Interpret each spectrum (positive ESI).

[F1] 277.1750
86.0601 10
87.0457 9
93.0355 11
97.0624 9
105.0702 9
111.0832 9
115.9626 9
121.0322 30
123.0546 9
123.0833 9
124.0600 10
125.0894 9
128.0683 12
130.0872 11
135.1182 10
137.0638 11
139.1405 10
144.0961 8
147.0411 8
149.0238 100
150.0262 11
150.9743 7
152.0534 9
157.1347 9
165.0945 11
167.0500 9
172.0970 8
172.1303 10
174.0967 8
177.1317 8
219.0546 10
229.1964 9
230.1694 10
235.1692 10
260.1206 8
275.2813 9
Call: By mass alone: 135.1182 C10H15+, 87.0457 C4H7O2+, 86.0601 C4H8NO+. Formula: undetermined. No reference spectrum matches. Observed at 9.5 min.

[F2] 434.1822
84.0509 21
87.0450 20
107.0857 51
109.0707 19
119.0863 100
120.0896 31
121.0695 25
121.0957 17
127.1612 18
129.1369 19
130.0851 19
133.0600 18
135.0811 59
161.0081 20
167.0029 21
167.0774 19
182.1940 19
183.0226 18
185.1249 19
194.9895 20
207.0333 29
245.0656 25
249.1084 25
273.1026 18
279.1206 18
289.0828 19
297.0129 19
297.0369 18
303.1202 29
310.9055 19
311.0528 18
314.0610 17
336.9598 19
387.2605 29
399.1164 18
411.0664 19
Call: By mass alone: 129.1369 C7H17N2+, 121.0957 C4H13N2O2+, 87.0450 C4H7O2+. Formula: undetermined. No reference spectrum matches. Observed at 6.0 min.

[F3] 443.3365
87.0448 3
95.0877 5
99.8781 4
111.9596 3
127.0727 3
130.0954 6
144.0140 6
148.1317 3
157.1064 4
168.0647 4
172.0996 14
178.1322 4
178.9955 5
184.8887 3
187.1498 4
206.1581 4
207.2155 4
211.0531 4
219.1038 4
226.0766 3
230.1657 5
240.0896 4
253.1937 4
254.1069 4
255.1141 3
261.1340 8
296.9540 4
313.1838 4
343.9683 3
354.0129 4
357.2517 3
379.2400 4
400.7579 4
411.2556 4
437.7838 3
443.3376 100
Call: By mass alone: 148.1317 C7H18NO2+, 87.0448 C4H7O2+. Formula: undetermined. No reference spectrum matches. Observed at 7.8 min.

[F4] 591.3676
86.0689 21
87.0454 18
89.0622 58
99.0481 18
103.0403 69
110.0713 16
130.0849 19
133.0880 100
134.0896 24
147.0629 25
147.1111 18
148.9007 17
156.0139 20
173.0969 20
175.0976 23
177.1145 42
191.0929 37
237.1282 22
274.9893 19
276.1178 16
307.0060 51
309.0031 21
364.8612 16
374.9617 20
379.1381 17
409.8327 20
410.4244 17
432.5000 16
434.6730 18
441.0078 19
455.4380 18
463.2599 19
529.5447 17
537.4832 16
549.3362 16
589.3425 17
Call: By mass alone: 147.1111 C6H15N2O2+, 87.0454 C4H7O2+. Formula: undetermined. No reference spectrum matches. Observed at 3.5 min.

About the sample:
Source given for the study: environmental samples
Instrument: maXis
Preparation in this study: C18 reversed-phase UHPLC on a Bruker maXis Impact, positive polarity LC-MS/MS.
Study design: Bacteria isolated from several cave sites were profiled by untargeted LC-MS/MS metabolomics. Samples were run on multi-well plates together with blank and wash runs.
Setting: cave
Material: bacterial isolate
Title: Cave Bacteria Metabolic Profiling
Repository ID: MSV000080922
